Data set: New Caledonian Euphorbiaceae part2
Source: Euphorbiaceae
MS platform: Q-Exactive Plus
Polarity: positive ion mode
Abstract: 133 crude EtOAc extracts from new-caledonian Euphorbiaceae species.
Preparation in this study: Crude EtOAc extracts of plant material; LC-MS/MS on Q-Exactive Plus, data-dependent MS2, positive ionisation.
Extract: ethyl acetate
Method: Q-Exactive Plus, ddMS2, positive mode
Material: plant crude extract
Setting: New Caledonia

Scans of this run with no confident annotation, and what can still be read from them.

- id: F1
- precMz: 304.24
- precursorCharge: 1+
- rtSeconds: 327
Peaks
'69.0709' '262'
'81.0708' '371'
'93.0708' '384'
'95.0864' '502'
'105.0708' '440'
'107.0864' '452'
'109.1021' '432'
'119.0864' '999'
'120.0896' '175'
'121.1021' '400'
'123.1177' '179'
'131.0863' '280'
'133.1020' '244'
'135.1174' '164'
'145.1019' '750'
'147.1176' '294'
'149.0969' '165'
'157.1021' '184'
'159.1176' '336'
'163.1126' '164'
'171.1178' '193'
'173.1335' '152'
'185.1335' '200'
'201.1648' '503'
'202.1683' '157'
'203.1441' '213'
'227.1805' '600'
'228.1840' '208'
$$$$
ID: By mass alone: 173.1335 C13H17+, 171.1178 C13H15+, 163.1126 C11H15O+, 159.1176 C12H15+, 157.1021 C12H13+, 149.0969 C10H13O+, 145.1019 C11H13+, 131.0863 C10H11+, 119.0864 C9H11+, 109.1021 C8H13+, 107.0864 C8H11+, 105.0708 C8H9+, 95.0864 C7H11+, 93.0708 C7H9+. No formula scored well. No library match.

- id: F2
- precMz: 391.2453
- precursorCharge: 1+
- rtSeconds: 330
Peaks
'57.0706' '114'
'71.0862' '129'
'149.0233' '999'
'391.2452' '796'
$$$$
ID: By mass alone: 71.0862 C5H11+, 57.0706 C4H9+. No formula scored well. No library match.

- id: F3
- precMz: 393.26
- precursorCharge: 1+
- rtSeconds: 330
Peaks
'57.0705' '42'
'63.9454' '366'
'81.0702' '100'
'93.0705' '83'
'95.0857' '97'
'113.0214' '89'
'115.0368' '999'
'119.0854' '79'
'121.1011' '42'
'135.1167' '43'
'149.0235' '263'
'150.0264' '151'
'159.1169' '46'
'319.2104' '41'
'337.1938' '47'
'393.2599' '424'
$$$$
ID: By mass alone: 119.0854 C9H11+, 95.0857 C7H11+, 93.0705 C7H9+, 81.0702 C6H9+. No formula scored well. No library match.

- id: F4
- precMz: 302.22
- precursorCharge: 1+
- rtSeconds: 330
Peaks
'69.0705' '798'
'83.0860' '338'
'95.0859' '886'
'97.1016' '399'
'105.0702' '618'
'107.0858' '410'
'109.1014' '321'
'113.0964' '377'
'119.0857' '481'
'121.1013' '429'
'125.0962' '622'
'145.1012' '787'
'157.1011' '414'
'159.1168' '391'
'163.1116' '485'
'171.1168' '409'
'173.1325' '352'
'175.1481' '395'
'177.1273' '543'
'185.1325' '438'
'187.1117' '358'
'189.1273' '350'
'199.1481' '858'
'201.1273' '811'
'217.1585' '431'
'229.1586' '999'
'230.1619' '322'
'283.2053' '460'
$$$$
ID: Best ion formula, uncertain: C20H29O2+. What was isolated is the M+1 isotope of that ion.

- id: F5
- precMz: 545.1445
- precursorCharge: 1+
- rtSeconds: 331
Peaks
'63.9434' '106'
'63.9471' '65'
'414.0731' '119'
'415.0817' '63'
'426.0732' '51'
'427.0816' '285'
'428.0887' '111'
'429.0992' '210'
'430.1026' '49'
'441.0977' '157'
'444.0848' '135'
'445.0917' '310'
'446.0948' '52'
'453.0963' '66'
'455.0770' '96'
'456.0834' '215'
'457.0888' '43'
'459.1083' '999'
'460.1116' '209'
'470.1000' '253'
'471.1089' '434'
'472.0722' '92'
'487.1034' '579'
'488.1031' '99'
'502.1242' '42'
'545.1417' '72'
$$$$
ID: No formula scored well. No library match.

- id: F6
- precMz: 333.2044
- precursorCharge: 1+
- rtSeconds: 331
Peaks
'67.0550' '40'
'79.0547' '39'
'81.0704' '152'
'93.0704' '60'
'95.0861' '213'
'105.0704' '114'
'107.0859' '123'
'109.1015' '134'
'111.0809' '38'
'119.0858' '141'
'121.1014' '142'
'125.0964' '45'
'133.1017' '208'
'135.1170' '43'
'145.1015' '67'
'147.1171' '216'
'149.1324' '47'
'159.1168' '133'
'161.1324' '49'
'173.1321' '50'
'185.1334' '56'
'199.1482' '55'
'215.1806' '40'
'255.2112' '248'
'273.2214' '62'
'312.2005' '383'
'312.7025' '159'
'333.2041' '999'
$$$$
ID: By mass alone: 161.1324 C12H17+, 159.1168 C12H15+, 149.1324 C11H17+, 145.1015 C11H13+, 125.0964 C8H13O+, 119.0858 C9H11+, 111.0809 C7H11O+, 109.1015 C8H13+, 107.0859 C8H11+, 105.0704 C8H9+, 95.0861 C7H11+, 93.0704 C7H9+, 81.0704 C6H9+, 79.0547 C6H7+, 67.0550 C5H7+. No formula scored well. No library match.

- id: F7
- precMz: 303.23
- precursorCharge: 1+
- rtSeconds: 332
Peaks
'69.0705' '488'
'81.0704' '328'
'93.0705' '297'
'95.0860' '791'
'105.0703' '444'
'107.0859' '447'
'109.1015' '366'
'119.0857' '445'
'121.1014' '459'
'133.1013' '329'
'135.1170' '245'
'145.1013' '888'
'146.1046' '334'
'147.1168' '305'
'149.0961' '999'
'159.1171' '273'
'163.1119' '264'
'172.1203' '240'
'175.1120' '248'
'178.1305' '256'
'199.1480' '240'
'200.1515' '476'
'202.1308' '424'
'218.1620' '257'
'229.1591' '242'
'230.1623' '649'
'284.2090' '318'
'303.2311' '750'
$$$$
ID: By mass alone: 145.1013 C11H13+, 109.1015 C8H13+, 107.0859 C8H11+, 95.0860 C7H11+, 93.0705 C7H9+, 81.0704 C6H9+, 69.0705 C5H9+. No formula scored well. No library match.

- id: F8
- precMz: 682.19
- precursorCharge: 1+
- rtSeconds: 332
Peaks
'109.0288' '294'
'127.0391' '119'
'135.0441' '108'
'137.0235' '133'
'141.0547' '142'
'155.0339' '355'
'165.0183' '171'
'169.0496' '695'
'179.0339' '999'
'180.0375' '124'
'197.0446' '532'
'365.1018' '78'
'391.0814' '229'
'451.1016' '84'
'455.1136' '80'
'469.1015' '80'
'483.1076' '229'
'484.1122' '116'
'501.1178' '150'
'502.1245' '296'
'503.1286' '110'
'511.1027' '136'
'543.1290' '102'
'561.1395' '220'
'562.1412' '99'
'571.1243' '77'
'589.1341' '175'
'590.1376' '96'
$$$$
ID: By mass alone: 127.0391 C6H7O3+, 109.0288 C6H5O2+. No formula scored well. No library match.

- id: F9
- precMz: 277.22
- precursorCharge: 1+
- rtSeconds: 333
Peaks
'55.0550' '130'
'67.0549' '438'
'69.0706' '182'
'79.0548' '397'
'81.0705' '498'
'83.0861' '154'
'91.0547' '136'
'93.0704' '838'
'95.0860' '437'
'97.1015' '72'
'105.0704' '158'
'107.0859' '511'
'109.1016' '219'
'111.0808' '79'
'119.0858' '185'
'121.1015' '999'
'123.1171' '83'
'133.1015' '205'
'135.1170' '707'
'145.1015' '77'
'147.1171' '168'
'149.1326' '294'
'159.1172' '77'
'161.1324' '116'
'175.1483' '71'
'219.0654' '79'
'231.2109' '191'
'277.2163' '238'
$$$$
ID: By mass alone: 69.0706 C5H9+, 67.0549 C5H7+, 55.0550 C4H7+. No formula scored well. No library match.

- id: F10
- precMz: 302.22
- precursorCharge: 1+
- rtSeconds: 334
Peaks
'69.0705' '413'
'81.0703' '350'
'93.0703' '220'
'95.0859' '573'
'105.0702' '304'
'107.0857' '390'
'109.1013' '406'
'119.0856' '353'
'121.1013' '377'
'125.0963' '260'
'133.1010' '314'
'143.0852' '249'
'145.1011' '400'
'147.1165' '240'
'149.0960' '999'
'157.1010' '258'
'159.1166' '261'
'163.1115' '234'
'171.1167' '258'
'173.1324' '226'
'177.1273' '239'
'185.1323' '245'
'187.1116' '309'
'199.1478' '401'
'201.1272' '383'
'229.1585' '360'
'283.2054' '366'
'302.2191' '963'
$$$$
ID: Best ion formula, uncertain: C20H29O2+. What was isolated is the M+1 isotope of that ion.

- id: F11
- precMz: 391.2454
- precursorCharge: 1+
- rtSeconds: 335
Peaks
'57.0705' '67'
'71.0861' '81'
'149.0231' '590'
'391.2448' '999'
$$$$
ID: By mass alone: 71.0861 C5H11+, 57.0705 C4H9+. No formula scored well. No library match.

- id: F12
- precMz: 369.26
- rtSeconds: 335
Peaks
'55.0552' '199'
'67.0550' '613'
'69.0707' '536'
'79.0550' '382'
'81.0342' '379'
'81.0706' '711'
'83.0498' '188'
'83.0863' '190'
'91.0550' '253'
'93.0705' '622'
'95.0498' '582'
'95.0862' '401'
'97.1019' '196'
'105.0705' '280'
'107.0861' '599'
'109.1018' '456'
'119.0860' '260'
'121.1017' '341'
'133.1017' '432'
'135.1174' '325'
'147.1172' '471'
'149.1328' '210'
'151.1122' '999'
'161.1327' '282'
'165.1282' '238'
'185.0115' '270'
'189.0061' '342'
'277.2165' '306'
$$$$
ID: By mass alone: 165.1282 C11H17O+, 161.1327 C12H17+, 151.1122 C10H15O+, 149.1328 C11H17+, 119.0860 C9H11+, 109.1018 C8H13+, 107.0861 C8H11+, 105.0705 C8H9+, 97.1019 C7H13+, 95.0862 C7H11+, 95.0498 C6H7O+, 93.0705 C7H9+, 91.0550 C7H7+, 83.0863 C6H11+, 83.0498 C5H7O+, 81.0706 C6H9+, 81.0342 C5H5O+, 79.0550 C6H7+, 69.0707 C5H9+, 67.0550 C5H7+. No formula scored well. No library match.

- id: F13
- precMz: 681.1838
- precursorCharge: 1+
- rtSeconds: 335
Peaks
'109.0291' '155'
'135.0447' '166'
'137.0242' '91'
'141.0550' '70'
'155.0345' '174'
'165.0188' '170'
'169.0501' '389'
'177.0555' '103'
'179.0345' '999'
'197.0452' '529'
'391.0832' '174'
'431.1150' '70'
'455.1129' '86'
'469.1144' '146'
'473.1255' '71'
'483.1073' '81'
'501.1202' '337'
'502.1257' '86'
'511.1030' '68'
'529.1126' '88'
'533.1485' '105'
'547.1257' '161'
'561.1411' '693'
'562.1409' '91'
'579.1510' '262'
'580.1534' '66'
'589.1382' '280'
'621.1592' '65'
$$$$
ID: By mass alone: 155.0345 C7H7O4+, 141.0550 C7H9O3+, 109.0291 C6H5O2+. No formula scored well. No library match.

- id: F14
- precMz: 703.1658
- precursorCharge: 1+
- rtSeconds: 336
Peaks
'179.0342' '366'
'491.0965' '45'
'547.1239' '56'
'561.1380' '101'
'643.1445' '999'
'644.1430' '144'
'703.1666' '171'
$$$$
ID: No formula scored well. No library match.

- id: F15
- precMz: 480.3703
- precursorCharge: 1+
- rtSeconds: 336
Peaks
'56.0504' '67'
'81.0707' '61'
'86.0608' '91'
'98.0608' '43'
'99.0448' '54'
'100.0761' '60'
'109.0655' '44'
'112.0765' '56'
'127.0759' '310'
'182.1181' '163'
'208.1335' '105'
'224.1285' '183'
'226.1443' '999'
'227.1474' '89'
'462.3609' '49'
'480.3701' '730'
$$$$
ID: By mass alone: 127.0759 C7H11O2+, 112.0765 C6H10NO+, 100.0761 C5H10NO+, 99.0448 C5H7O2+, 86.0608 C4H8NO+, 81.0707 C6H9+. No formula scored well. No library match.

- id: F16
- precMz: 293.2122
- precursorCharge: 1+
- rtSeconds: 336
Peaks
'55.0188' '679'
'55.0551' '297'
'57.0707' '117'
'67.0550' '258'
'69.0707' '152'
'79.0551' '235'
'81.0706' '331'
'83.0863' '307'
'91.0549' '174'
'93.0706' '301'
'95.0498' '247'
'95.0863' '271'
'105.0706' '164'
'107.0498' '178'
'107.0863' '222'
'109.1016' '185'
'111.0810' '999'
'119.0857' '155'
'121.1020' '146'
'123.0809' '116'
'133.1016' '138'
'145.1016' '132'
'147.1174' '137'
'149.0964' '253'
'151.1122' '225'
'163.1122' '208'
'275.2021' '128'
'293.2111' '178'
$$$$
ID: By mass alone: 163.1122 C11H15O+, 151.1122 C10H15O+, 149.0964 C10H13O+, 145.1016 C11H13+, 123.0809 C8H11O+, 119.0857 C9H11+, 111.0810 C7H11O+, 109.1016 C8H13+, 107.0863 C8H11+, 107.0498 C7H7O+, 105.0706 C8H9+, 95.0863 C7H11+, 95.0498 C6H7O+, 93.0706 C7H9+, 91.0549 C7H7+, 83.0863 C6H11+, 81.0706 C6H9+, 79.0551 C6H7+, 69.0707 C5H9+, 67.0550 C5H7+, 57.0707 C4H9+. No formula scored well. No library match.

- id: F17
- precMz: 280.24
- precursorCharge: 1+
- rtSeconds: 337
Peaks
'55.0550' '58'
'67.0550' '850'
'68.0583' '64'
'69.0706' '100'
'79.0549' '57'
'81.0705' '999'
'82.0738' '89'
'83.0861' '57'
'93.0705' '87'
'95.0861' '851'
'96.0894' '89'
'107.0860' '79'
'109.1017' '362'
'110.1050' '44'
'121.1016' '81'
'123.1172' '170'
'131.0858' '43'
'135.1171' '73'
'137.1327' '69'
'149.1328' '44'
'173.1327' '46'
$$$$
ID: By mass alone: 137.1327 C10H17+, 109.1017 C8H13+, 107.0860 C8H11+, 95.0861 C7H11+, 93.0705 C7H9+, 83.0861 C6H11+, 81.0705 C6H9+, 79.0549 C6H7+, 69.0706 C5H9+, 67.0550 C5H7+, 55.0550 C4H7+. No formula scored well. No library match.

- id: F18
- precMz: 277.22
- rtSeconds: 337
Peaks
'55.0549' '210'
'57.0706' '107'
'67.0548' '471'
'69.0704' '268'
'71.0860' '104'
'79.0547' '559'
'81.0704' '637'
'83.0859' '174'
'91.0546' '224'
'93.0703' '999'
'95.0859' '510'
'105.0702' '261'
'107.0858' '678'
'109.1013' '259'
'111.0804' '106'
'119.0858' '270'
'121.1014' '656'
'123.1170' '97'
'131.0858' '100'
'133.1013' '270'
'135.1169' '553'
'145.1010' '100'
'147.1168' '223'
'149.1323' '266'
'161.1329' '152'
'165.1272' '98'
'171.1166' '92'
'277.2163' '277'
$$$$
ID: By mass alone: 71.0860 C5H11+, 69.0704 C5H9+, 67.0548 C5H7+, 57.0706 C4H9+, 55.0549 C4H7+. No formula scored well. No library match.

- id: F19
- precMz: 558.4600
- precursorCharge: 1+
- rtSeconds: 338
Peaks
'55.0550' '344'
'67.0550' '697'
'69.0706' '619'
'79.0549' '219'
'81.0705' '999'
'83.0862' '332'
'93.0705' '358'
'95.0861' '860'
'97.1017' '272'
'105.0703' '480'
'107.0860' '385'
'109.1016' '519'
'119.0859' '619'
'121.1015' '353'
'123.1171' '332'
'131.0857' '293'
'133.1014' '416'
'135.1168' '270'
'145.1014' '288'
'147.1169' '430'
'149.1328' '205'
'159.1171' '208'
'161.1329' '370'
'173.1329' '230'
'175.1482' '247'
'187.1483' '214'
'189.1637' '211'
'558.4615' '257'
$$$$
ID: The ion is C36H61O4+. What was isolated is the M+1 isotope of that ion.
